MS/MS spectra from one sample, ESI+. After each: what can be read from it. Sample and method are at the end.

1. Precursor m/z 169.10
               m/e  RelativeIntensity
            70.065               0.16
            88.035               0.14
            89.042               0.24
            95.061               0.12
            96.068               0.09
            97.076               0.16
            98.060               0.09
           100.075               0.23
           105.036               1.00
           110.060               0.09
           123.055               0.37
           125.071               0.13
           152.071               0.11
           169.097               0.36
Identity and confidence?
Unassigned. RT = 5.4 min

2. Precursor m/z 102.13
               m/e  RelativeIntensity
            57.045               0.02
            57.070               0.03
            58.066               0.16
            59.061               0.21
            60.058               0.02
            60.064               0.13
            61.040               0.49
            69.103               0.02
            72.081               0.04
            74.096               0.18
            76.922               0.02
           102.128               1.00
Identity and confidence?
Low-mass fragments fit 58.066 C3H8N+. RT = 5.4 min

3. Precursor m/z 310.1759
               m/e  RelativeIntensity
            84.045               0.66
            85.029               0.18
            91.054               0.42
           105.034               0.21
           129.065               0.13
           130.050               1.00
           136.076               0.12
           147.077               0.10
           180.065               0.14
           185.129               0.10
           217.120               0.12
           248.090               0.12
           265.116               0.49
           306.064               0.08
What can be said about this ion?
Low-mass fragments fit 147.077 C5H11N2O3+, 136.076 C8H10NO+, 130.050 C5H8NO3+, 129.065 C5H9N2O2+, 91.054 C7H7+, 85.029 C4H5O2+, 84.045 C4H6NO+. RT = 5.4 min

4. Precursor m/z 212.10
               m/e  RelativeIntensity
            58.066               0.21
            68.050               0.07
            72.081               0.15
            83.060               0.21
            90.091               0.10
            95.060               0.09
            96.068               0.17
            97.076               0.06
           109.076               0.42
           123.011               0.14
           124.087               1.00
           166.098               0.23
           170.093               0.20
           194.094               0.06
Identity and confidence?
Low-mass fragments fit 170.093 C7H12N3O2+, 97.076 C5H9N2+, 90.091 C4H12NO+, 83.060 C4H7N2+, 72.081 C4H10N+, 68.050 C4H6N+, 58.066 C3H8N+. RT = 5.4 min

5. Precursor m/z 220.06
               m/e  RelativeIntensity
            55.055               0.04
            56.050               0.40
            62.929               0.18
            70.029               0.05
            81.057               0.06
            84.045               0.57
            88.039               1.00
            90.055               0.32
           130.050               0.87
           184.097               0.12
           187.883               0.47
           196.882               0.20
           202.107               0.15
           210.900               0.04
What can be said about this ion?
Low-mass fragments fit 130.050 C5H8NO3+, 88.039 C3H6NO2+, 84.045 C4H6NO+, 56.050 C3H6N+. RT = 5.4 min

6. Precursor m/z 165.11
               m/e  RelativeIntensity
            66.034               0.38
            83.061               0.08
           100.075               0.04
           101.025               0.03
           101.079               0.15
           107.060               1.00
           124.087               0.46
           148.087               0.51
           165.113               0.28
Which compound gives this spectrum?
Low-mass fragments fit 83.061 C4H7N2+. RT = 5.4 min

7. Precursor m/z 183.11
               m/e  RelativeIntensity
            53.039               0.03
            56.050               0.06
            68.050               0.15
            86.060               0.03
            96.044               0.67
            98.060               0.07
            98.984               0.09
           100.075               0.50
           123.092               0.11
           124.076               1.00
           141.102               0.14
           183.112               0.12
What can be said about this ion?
Low-mass fragments fit 141.102 C7H13N2O+, 100.075 C5H10NO+, 56.050 C3H6N+. RT = 5.5 min

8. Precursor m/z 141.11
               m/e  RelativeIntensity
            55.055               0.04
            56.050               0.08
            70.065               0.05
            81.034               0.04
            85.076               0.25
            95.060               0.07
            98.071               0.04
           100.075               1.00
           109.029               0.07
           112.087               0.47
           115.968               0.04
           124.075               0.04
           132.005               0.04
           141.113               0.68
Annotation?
No confident match or formula. RT = 5.5 min

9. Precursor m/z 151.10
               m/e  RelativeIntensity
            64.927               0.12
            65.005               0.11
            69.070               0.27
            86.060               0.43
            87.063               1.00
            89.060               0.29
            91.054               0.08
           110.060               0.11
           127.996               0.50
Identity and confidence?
Low-mass fragments fit 110.060 C6H8NO+, 86.060 C4H8NO+. RT = 5.5 min

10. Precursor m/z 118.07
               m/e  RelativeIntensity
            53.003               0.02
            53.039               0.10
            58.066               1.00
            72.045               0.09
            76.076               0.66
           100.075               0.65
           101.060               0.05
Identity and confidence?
Low-mass fragments fit 58.066 C3H8N+. RT = 5.5 min

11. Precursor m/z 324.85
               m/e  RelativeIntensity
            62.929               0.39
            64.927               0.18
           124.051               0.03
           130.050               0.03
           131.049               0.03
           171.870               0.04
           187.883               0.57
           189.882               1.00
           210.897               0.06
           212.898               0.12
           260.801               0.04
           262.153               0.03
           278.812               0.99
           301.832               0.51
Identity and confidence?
Likely inorganic or metal-containing ion. RT = 5.5 min

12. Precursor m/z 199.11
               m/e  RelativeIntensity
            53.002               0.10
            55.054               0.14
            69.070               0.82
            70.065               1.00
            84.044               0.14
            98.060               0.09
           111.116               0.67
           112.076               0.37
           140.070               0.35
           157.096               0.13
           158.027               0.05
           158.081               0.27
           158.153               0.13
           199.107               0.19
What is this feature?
Low-mass fragments fit 111.116 C8H15+, 69.070 C5H9+, 55.054 C4H7+. RT = 5.6 min

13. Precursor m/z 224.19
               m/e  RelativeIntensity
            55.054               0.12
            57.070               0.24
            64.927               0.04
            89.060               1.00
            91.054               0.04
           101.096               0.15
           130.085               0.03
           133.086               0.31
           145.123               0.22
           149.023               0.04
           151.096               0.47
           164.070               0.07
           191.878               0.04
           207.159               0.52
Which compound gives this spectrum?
No annotation. RT = 5.6 min

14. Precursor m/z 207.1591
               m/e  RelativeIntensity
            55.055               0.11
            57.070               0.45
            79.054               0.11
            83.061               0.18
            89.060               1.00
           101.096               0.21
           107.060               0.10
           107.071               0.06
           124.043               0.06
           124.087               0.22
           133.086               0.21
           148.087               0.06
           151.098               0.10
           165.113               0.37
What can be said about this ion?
Low-mass fragments fit 151.098 C7H11N4+, 148.087 C8H10N3+, 133.086 C6H13O3+, 124.087 C6H10N3+, 107.060 C6H7N2+, 101.096 C6H13O+, 89.060 C4H9O2+, 83.061 C4H7N2+, 57.070 C4H9+. RT = 5.6 min

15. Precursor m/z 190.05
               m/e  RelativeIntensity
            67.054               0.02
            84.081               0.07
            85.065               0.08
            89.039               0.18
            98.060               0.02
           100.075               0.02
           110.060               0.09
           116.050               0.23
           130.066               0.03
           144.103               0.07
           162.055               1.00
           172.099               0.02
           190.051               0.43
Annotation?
Low-mass fragments fit 116.050 C8H6N+, 110.060 C6H8NO+, 89.039 C7H5+. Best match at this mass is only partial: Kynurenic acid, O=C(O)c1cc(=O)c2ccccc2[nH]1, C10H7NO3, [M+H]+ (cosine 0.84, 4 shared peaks). RT = 5.6 min

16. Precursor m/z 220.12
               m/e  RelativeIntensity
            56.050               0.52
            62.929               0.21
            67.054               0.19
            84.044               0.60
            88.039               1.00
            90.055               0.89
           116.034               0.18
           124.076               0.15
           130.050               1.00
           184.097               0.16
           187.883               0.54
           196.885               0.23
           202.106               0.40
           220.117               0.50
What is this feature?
Low-mass fragments fit 130.050 C5H8NO3+, 116.034 C4H6NO3+, 84.044 C4H6NO+, 67.054 C5H7+, 56.050 C3H6N+. RT = 5.6 min

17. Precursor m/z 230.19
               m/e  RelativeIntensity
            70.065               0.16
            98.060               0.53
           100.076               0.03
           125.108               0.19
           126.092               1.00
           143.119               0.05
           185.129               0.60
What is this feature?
Low-mass fragments fit 70.065 C4H8N+. RT = 5.6 min

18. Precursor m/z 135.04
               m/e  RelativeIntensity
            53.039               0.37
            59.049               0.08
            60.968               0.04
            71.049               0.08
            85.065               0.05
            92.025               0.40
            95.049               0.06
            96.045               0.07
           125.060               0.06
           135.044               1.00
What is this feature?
Low-mass fragments fit 71.049 C4H7O+, 59.049 C3H7O+. RT = 5.6 min

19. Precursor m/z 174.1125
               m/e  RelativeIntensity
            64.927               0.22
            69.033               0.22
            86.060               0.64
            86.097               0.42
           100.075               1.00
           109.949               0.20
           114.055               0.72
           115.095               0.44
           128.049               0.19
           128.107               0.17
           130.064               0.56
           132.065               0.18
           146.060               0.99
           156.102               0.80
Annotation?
Low-mass fragments fit 156.102 C8H14NO2+, 132.065 C5H10NO3+, 128.107 C7H14NO+, 114.055 C5H8NO2+, 100.075 C5H10NO+, 86.097 C5H12N+, 86.060 C4H8NO+, 69.033 C4H5O+. RT = 5.6 min

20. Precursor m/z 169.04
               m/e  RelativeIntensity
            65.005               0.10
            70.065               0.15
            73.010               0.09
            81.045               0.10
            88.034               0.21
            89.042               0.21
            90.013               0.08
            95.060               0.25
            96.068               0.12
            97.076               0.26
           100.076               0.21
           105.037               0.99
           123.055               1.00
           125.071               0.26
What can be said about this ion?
Low-mass fragments fit 95.060 C5H7N2+. RT = 5.6 min

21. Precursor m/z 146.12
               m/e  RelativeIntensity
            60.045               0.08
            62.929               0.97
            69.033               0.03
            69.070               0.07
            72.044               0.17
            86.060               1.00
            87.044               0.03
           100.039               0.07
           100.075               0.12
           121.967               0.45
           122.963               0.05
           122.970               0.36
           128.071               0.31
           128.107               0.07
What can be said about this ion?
No confident match or formula. RT = 5.7 min

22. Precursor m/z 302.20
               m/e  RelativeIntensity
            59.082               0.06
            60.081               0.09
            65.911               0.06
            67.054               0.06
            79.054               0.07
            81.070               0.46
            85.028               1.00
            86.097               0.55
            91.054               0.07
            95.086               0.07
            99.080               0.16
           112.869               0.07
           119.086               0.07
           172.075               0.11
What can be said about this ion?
Low-mass fragments fit 99.080 C6H11O+, 95.086 C7H11+, 91.054 C7H7+, 86.097 C5H12N+, 85.028 C4H5O2+, 81.070 C6H9+, 79.054 C6H7+, 67.054 C5H7+, 60.081 C3H10N+. RT = 5.7 min

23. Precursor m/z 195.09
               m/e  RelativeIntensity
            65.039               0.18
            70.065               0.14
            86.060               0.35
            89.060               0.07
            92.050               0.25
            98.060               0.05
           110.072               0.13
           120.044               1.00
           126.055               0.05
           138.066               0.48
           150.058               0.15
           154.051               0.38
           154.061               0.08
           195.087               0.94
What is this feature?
Low-mass fragments fit 126.055 C6H8NO2+, 120.044 C7H6NO+, 92.050 C6H6N+, 89.060 C4H9O2+, 86.060 C4H8NO+, 70.065 C4H8N+, 65.039 C5H5+. RT = 5.7 min

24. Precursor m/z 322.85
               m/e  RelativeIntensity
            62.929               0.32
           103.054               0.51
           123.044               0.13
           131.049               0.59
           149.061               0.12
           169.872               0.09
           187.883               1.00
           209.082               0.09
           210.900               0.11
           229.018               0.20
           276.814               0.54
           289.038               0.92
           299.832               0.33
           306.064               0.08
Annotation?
Likely inorganic or metal-containing ion. A better scan would help confirm this. RT = 5.7 min

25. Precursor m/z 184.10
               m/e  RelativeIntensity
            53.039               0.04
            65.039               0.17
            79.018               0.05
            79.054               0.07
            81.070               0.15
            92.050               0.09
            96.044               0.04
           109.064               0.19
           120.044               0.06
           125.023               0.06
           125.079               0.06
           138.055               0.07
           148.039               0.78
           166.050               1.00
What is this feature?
Unknown. RT = 5.7 min

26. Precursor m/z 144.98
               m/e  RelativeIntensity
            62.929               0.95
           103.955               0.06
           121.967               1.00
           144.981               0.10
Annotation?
Likely inorganic or metal-containing ion. RT = 5.7 min

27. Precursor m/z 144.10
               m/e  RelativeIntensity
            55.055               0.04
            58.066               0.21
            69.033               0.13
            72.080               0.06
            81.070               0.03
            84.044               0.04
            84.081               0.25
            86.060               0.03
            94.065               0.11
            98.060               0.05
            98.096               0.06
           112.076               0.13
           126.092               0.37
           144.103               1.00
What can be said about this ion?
Low-mass fragments fit 112.076 C6H10NO+, 98.096 C6H12N+, 98.060 C5H8NO+, 86.060 C4H8NO+, 84.044 C4H6NO+, 81.070 C6H9+, 72.080 C4H10N+, 69.033 C4H5O+. RT = 5.7 min

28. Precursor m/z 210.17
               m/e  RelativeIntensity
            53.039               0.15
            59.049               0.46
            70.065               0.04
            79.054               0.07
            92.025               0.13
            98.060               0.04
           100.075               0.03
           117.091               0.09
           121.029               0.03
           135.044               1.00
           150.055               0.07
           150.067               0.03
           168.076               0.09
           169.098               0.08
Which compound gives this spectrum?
Unknown. RT = 5.7 min

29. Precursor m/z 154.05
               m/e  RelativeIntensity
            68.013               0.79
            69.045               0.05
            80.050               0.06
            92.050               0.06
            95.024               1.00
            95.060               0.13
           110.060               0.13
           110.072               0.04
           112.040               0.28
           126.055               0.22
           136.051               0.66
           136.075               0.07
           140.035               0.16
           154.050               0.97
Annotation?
Low-mass fragments fit 126.055 C6H8NO2+, 112.040 C5H6NO2+, 110.060 C6H8NO+, 95.024 C4H3N2O+, 92.050 C6H6N+, 80.050 C5H6N+, 68.013 C3H2NO+. RT = 5.8 min

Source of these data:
Species: Homo sapiens
Mass spectrometer: Q Exactive
Run details: smoking: NonSmoker; clinical group: resistant hypertension patients; method: pHILIC, Q Exactive, positive mode MS/MS; extract: chloroform/methanol/water (1:3:1); material: urine
Dataset: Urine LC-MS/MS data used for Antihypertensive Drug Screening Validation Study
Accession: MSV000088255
